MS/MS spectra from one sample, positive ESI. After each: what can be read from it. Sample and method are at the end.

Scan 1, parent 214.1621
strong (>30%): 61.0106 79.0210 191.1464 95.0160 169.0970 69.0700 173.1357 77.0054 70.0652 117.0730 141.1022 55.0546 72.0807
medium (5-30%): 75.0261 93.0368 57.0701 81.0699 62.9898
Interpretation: Ion formula probably C12H24NS+. This spectrum alone may not be enough to confirm it. It comes off at 0.1 min.

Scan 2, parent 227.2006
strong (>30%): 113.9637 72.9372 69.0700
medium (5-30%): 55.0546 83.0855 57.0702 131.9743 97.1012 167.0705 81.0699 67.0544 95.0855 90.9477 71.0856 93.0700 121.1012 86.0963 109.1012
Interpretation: Ion C14H27O2+, likely [M+H]+ of C14H26O2; structure open. Some main peaks are unassigned, so the spectrum may be mixed. It comes off at 0.1 min.

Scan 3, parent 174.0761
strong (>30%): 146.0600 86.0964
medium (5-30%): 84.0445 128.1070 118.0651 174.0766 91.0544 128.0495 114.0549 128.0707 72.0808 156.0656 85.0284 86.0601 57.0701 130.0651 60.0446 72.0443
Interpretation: Composition C7H12NO4+; not identified further. It comes off at 0.1 min.

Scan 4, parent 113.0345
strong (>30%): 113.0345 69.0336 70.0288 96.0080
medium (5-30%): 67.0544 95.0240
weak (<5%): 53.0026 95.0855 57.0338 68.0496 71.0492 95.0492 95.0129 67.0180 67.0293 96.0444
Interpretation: Composition C4H5N2O2+; not identified further. Likely class: Diazines. (p = 1.00). It comes off at 0.1 min.
Annotated peaks: 113.0345 = C4H5N2O2+ (precursor) | 96.0080 = C4H2NO2+ loss of NH3 | 95.0240 = C4H3N2O+ loss of H2O | 70.0288 = C3H4NO+ loss of HNCO | 57.0338 = C3H5O+ loss of CN2O | 53.0026 = C3HO+ loss of CH4N2O

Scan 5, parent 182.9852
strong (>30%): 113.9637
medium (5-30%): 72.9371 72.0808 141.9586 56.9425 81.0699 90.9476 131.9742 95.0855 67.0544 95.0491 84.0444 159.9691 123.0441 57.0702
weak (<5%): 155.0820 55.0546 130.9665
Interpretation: Likely inorganic or metal-containing ion. (p = 0.80). It comes off at 0.2 min.

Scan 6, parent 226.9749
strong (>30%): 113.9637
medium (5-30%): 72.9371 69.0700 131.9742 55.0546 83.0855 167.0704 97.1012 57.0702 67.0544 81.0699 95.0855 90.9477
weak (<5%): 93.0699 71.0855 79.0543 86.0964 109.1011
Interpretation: Likely iron adduct ion: FeC6H7N2O4+. (p = 0.51). It comes off at 0.2 min.

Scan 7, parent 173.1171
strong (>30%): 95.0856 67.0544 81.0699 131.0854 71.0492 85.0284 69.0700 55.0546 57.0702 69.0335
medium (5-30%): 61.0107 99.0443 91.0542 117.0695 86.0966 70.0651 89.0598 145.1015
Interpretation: Small ions: 99.0443 C5H7O2+, 95.0856 C7H11+, 89.0598 C4H9O2+, 85.0284 C4H5O2+, 81.0699 C6H9+, 71.0492 C4H7O+, 69.0700 C5H9+, 69.0335 C4H5O+, 67.0544 C5H7+, 57.0702 C4H9+, 55.0546 C4H7+. Possible markers: 89.0598 (polyethylene glycol unit). It comes off at 0.2 min.

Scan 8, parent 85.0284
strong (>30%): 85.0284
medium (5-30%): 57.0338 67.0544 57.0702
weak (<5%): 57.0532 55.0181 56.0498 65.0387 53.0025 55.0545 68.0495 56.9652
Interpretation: Ion C4H5O2+, likely [M+H]+ of C4H4O2; structure open. It comes off at 0.2 min.

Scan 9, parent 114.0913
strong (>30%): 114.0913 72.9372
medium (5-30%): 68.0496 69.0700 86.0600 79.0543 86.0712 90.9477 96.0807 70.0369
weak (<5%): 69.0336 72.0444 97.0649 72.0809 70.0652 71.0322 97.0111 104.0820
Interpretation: Tentatively Caprolactam, OC1=NCCCCC1 (C6H11NO, [M+H]+). It comes off at 0.2 min.

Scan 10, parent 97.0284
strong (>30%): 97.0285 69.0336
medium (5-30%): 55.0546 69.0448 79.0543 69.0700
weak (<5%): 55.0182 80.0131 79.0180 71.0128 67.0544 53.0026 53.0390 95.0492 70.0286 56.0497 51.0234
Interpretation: Ion C5H5O2+, likely [M+H]+ of C5H4O2; structure open. It comes off at 0.2 min.

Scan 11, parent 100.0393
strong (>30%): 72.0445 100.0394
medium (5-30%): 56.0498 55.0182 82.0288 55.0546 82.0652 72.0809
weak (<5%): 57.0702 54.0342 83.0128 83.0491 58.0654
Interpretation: Tentatively Succinimide, O=C1CCC(=O)N1 (C4H5NO2, [M+H]+). (p = 0.56). It comes off at 0.2 min.
Annotated peaks: 100.0394 = C4H6NO2+ (precursor) | 82.0288 = C4H4NO+ loss of H2O | 72.0445 = C3H6NO+ loss of CO | 56.0498 = C3H6N+ loss of CO2 | 55.0182 = C3H3O+ loss of CH3NO | 54.0342 = C3H4N+ loss of CH2O2
Ranked candidates for C4H5NO2 [M+H]+: Succinimide, O=C1CCC(=O)N1: 56% | 5-iminooxolan-2-one, N=C1CCC(=O)O1: 12% | something else: 32%

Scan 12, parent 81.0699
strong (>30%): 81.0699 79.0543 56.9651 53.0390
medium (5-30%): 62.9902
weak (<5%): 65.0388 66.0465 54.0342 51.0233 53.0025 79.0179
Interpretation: Composition C6H9+; not identified further. It comes off at 0.2 min.

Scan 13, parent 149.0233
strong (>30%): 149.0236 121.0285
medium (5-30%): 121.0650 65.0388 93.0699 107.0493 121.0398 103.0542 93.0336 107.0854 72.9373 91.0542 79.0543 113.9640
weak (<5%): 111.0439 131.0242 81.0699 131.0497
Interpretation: Composition C8H5O3+; not identified further. It comes off at 0.2 min.

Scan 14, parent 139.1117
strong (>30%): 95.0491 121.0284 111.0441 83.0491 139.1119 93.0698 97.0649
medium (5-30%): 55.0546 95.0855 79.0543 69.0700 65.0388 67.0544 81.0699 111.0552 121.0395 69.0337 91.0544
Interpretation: Losses from the precursor: C3H6 to 97.0649, C2H6O to 93.0698, C4H8 to 83.0491. Small ions: 97.0649 C6H9O+, 95.0855 C7H11+, 95.0491 C6H7O+, 93.0698 C7H9+, 83.0491 C5H7O+, 81.0699 C6H9+, 79.0543 C6H7+, 69.0700 C5H9+, 69.0337 C4H5O+, 67.0544 C5H7+, 65.0388 C5H5+, 55.0546 C4H7+. It comes off at 0.2 min.

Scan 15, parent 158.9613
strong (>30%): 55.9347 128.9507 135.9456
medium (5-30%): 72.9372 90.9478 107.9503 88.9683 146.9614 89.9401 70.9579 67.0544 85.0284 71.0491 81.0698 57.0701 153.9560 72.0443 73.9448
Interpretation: Likely iron adduct ion: FeC3H5NO3+. (p = 0.97). It comes off at 0.2 min.

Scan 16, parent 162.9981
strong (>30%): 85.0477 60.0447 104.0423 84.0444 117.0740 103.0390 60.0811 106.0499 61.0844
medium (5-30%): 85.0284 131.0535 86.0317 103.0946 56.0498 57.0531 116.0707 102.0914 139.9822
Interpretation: Likely inorganic or metal-containing ion. A better scan would help confirm this. (p = 0.78). It comes off at 0.2 min.

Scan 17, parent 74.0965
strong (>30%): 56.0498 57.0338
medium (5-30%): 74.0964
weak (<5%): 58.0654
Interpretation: Ion formula probably C4H12N+. Some main peaks are unassigned, so the spectrum may be mixed. It comes off at 0.2 min.

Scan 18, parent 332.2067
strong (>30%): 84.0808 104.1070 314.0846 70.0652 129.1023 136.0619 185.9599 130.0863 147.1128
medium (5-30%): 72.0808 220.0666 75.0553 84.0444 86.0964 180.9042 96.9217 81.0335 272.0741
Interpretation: Ion formula probably C16H30NO6+. This spectrum alone may not be enough to confirm it. (p = 0.62). It comes off at 0.2 min.
Annotated peaks: 130.0863 = C6H12NO2+ | 104.1070 = C5H14NO+ | 86.0964 = C5H12N+ | 84.0808 = C5H10N+ | 84.0444 = C4H6NO+ | 81.0335 = C5H5O+ | 72.0808 = C4H10N+ | 70.0652 = C4H8N+

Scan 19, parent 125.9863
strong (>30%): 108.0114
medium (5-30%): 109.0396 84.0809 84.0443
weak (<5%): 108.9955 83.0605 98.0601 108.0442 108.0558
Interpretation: Not annotated. It comes off at 0.2 min.

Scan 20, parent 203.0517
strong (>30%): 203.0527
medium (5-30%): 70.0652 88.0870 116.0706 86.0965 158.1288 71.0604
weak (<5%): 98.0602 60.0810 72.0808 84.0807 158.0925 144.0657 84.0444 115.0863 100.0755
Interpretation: Not annotated. It comes off at 0.3 min.

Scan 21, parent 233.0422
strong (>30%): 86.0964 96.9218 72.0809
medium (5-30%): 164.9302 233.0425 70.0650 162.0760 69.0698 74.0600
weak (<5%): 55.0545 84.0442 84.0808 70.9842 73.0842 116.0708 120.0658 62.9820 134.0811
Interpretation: Small ions: 74.0600 C3H8NO+, 72.0809 C4H10N+, 70.0650 C4H8N+. It comes off at 0.3 min.

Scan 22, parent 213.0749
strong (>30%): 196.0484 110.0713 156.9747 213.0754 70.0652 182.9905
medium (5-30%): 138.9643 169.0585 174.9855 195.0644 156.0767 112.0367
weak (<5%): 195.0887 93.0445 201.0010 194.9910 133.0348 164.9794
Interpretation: Ion formula probably C6H14KN4O2+. (p = 0.64). It comes off at 0.3 min.
Annotated peaks: 213.0754 = C6H14KN4O2+ (precursor) | 196.0484 = C6H11KN3O2+ loss of NH3 | 195.0644 = C6H12KN4O+ loss of H2O | 156.0767 = C6H10N3O2+ loss of H4KN | 110.0713 = C5H8N3+ loss of CH6KNO2 | 93.0445 = C5H5N2+ loss of CH9KN2O2 | 70.0652 = C4H8N+ loss of C2H6KN3O2
Ranked candidates for C6H14N4O2 [M+K]+: Arginine, NC(N)=NCCCC(N)C(=O)O: 31% | something else: 69%

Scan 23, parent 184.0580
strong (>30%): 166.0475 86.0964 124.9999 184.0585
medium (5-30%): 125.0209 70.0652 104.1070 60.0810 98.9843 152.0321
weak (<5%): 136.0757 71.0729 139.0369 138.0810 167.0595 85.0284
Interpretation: Ion formula probably C6H11NNaO4+. (p = 0.57). It comes off at 0.3 min.
Annotated peaks: 184.0585 = C6H11NNaO4+ (precursor) | 166.0475 = C6H9NNaO3+ loss of H2O | 152.0321 = C5H7NNaO3+ loss of CH4O | 139.0369 = C5H8NaO3+ loss of CH3NO | 125.0209 = C4H6NaO3+ loss of C2H5NO | 70.0652 = C4H8N+ loss of C2H3NaO4 | 60.0810 = C3H10N+ loss of C3HNaO4
Ranked candidates for C6H11NO4 [M+Na]+: Glutamic acid gamma methyl ester, COC(=O)CCC(N)C(=O)O: 34% | something else: 66%

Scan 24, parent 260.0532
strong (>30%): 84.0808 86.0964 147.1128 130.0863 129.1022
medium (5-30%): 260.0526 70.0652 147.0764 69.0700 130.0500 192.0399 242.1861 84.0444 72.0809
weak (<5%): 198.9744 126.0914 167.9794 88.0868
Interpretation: Small ions: 130.0500 C5H8NO3+, 84.0444 C4H6NO+, 72.0809 C4H10N+, 70.0652 C4H8N+, 69.0700 C5H9+. Possible markers: 70.0652 (proline immonium). It comes off at 0.3 min.

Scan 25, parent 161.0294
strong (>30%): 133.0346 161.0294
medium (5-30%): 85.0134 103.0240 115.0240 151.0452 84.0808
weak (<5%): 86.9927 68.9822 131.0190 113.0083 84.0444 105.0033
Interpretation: Likely magnesium adduct ion: MgC4H9O5+. (p = 0.59). It comes off at 0.3 min.

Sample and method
Source: Mus musculus
Acquired on: Q Exactive
Sample metadata: material: cecum tissue; health: Chagas disease; method: reverse phase C8, positive ESI, Q Exactive Plus, ddMS2; time: 89 days post infection; treatment: Trypanosoma cruzi infection
Project: Mice GIMap Large-Intestine Positive
